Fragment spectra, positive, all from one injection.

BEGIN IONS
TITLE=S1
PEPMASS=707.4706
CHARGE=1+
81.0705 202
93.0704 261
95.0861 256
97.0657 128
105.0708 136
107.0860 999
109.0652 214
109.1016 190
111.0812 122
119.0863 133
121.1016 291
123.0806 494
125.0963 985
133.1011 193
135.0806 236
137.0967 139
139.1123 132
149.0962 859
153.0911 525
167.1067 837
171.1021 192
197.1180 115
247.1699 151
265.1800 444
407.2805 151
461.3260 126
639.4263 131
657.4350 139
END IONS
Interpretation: Composition C40H67O10+; not identified further. (p = 0.93). Observed at 925 s.
Possible structures (probability): 0.30 Nigericin, COC1CC(CC2CCC(C)C(C(C)C(=O)O)O2)OC2(OC(C)(C3CCC(C)(C4OC(C5OC(O)(CO)C(C)CC5C)CC4C)O3)CC2C)C1C as [M+H-H2O]+ | 0.14 COC1CC(CC2CCC(C)C(C(C)C(=O)O)O2)OC2(OC(C)(C3CCC(C)(C4OC(C5OC(C=O)C(C)CC5C)CC4C)O3)CC2C)C1C as [M+H]+ | 0.05 Abierixin, COC1CC(CC(O)CCC(C)C=C(C)C(=O)O)OC2(OC(C)(C3CCC(C)(C4OC(C5OC(O)(CO)C(C)CC5C)CC4C)O3)CC2C)C1C as [M+H-H2O]+ | 0.51 not listed

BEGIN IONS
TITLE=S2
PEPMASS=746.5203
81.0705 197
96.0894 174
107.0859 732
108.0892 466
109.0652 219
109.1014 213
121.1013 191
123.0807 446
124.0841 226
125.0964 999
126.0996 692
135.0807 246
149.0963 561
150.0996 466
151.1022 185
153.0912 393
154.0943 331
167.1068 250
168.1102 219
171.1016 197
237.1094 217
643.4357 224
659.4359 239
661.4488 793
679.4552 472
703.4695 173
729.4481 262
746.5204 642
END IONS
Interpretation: Tentative composition C43H72NO9+. (p = 0.51). Observed at 926 s.

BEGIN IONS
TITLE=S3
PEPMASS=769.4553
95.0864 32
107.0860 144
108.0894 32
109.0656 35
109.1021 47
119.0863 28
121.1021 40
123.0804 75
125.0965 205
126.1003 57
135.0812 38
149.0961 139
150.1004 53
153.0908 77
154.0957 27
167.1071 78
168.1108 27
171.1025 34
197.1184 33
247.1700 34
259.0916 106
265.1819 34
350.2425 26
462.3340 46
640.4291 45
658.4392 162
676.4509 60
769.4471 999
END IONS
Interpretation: Low-mass fragments fit 167.1071 C10H15O2+, 149.0961 C10H13O+, 125.0965 C8H13O+, 123.0804 C8H11O+, 107.0860 C8H11+. No formula scored well. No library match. Observed at 928 s.

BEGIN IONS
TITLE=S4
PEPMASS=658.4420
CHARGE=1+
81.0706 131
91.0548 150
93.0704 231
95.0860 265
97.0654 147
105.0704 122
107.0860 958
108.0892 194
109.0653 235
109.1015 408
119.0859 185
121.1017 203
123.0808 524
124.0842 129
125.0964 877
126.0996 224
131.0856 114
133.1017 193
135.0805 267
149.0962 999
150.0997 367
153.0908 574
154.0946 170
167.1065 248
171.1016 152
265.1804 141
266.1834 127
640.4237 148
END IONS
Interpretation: Low-mass fragments fit 149.0962 C10H13O+, 135.0805 C9H11O+, 125.0964 C8H13O+, 123.0808 C8H11O+, 109.1015 C8H13+, 109.0653 C7H9O+, 107.0860 C8H11+, 95.0860 C7H11+. Tentative formulas, best first: C37H60N3O7+ (score 0.31, explains 89%). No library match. Observed at 930 s.

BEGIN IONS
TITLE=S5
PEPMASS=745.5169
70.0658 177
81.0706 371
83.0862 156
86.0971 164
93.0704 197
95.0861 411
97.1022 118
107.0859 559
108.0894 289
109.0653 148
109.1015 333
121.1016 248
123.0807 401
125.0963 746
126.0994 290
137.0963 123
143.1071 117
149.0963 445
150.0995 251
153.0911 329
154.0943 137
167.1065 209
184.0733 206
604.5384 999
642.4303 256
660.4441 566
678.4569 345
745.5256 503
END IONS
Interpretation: Low-mass fragments fit 153.0911 C9H13O2+, 149.0963 C10H13O+, 125.0963 C8H13O+, 123.0807 C8H11O+, 121.1016 C9H13+, 109.1015 C8H13+, 107.0859 C8H11+, 95.0861 C7H11+. No formula scored well. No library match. Observed at 932 s.

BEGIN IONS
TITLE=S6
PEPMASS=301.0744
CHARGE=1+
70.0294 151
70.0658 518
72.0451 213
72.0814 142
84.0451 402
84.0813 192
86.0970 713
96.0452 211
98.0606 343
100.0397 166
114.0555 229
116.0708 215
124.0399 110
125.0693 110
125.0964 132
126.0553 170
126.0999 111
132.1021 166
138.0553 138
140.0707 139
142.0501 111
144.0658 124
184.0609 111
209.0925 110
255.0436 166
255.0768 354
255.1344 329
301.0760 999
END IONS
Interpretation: Low-mass fragments fit 125.0964 C8H13O+, 100.0397 C4H6NO2+, 98.0606 C5H8NO+, 86.0970 C5H12N+, 84.0813 C5H10N+. Possible markers: 86.0970 (leucine or isoleucine immonium), 84.0813 (lysine or pipecolate immonium). No formula scored well. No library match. Observed at 934 s.

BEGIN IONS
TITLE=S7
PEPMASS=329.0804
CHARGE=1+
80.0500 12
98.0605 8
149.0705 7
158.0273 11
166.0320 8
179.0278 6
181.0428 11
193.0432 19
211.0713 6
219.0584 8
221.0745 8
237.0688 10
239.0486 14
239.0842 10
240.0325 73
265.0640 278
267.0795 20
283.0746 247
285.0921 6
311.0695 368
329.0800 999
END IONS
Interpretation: Neutral losses: H2O to 311.0695, CH2O2 to 283.0746, CH2O2 + H2O to 265.0640. Ion C13H17N2O6S+, likely [M+H]+ of C13H16N2O6S; structure open. Class: Carboxylic acids and derivatives. (p = 0.87). Observed at 935 s.
Possible structures for C13H16N2O6S [M+H]+ (probability): 0.20 O=C(O)C1=NC(C(=O)O)CC(C=CNC(CCS)C(=O)O)=C1 (in silico) | 0.80 not listed

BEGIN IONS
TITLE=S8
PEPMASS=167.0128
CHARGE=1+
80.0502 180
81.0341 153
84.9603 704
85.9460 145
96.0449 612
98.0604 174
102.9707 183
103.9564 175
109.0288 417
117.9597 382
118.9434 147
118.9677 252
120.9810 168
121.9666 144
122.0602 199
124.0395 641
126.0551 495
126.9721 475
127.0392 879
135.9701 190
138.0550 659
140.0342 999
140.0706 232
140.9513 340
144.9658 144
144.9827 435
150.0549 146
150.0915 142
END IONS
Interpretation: Reads as inorganic or metal-containing ion. A better scan would help confirm this. (p = 0.78). Observed at 936 s.

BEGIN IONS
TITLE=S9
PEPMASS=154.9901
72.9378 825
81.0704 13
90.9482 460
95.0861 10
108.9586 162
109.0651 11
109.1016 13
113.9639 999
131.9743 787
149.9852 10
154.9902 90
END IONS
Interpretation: Reads as inorganic or metal-containing ion. (p = 0.80). Observed at 939 s.

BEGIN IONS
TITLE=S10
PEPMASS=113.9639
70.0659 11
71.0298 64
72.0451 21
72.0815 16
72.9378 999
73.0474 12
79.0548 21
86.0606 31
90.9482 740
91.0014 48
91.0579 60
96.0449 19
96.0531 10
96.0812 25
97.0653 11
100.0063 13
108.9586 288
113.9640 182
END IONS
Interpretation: Likely iron adduct ion: FeC2H4NO+. (p = 0.97). Observed at 939 s.

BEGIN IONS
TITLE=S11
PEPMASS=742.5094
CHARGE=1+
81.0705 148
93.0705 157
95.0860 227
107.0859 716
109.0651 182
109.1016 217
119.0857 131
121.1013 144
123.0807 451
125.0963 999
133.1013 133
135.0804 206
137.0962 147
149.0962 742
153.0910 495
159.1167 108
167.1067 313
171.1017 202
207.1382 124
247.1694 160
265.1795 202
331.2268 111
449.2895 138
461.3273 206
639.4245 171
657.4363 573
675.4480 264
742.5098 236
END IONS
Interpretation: [M+NH4]+ of C40H68O11; best candidate, uncertain: Nigericin, COC1CC(CC2CCC(C)C(C(C)C(=O)O)O2)OC2(OC(C)(C3CCC(C)(C4OC(C5OC(O)(CO)C(C)CC5C)CC4C)O3)CC2C)C1C. (p = 0.53). Observed at 940 s.
Possible structures for C40H68O11 [M+NH4]+ (probability): 0.53 Nigericin, COC1CC(CC2CCC(C)C(C(C)C(=O)O)O2)OC2(OC(C)(C3CCC(C)(C4OC(C5OC(O)(CO)C(C)CC5C)CC4C)O3)CC2C)C1C | 0.12 Abierixin, COC1CC(CC(O)CCC(C)C=C(C)C(=O)O)OC2(OC(C)(C3CCC(C)(C4OC(C5OC(O)(CO)C(C)CC5C)CC4C)O3)CC2C)C1C | 0.04 CC1CC(C)C(O)(CO)OC1C1CC(C)C(C2(C)CCC(C3(C)CC(C)C4(OC(CC5CCC(C)C(C(C)C(=O)O)O5)CC(CO)C4C)O3)O2)O1 | 0.31 not listed

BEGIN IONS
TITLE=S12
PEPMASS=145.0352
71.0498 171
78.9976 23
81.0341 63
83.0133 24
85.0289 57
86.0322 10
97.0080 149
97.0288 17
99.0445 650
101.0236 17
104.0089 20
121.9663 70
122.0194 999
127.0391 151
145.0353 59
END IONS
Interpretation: No formula scored well. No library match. Observed at 941 s.

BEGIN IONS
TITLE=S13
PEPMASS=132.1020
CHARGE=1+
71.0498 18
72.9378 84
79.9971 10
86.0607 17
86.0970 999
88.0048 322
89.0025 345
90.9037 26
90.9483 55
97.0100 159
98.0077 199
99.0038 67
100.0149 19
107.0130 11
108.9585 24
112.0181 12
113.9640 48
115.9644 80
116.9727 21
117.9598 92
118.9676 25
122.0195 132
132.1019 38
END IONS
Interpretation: Neutral losses: CH2O2 to 86.0970. Tentatively Leucine, CC(C)CC(N)C(=O)O or a related isomer (C6H13NO2, [M+H]+). Some main peaks are unassigned, so the spectrum may be mixed. Observed at 942 s.

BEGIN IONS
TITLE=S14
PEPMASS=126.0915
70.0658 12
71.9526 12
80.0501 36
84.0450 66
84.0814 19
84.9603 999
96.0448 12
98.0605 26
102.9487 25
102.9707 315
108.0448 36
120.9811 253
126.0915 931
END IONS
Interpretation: Composition C7H12NO+; not identified further. A better scan would help confirm this. Some main peaks are unassigned, so the spectrum may be mixed. Observed at 943 s.

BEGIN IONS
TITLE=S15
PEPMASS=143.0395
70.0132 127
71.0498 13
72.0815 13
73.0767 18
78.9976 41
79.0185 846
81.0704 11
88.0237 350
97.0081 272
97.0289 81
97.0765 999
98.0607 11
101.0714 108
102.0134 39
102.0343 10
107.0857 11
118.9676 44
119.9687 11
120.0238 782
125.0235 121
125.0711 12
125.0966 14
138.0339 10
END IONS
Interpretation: No formula scored well. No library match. Observed at 944 s.

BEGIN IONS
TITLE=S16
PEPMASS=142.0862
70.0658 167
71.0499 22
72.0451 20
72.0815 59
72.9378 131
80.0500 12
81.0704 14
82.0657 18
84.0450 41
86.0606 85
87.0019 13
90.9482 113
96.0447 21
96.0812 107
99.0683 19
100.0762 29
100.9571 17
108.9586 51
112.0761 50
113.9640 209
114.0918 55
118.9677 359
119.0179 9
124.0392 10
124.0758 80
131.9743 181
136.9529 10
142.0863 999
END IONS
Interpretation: Neutral losses: H2O to 124.0758, CO to 114.0918, CH2O to 112.0761, CH2O2 to 96.0812. Tentative composition C7H12NO2+. Observed at 945 s.

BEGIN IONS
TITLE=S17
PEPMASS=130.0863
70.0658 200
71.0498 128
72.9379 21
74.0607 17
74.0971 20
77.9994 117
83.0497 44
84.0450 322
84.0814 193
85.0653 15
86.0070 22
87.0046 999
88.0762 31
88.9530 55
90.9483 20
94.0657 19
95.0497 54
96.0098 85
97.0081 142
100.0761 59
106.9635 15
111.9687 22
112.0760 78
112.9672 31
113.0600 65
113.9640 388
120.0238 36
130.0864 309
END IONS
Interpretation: Neutral losses: CH2O2 to 84.0814, C2H6O to 84.0450, C2H4O2 to 70.0658. Ion C6H12NO2+, likely [M+H]+ of C6H11NO2; structure open. Some main peaks are unassigned, so the spectrum may be mixed. Observed at 946 s.

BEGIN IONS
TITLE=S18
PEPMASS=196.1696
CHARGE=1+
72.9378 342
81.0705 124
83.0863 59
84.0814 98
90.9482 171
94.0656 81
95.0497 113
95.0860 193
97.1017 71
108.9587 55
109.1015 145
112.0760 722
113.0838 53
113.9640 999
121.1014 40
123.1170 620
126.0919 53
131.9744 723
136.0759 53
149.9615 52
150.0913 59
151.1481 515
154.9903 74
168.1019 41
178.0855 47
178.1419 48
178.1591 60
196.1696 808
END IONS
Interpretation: Neutral losses: CH3NO to 151.1481. Fragments: 151.1481 C11H19+, 123.1170 C9H15+, 112.0760 C6H10NO+. Tentative composition C12H22NO+. (p = 0.89). Observed at 946 s.

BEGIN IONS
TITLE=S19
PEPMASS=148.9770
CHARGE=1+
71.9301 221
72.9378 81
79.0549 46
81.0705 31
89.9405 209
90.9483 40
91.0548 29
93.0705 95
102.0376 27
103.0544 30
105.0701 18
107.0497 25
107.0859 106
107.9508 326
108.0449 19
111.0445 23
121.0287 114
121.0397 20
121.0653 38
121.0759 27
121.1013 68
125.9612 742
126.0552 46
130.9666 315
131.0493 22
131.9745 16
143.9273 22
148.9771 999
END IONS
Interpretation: Likely iron adduct ion: FeC2H7NO3+. (p = 0.97). Observed at 949 s.

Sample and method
Organism: Streptomyces clavuligerus
Mass spectrometer: Q Exactive
This injection: genotype: nocE overexpression; extract: methanol
Dataset: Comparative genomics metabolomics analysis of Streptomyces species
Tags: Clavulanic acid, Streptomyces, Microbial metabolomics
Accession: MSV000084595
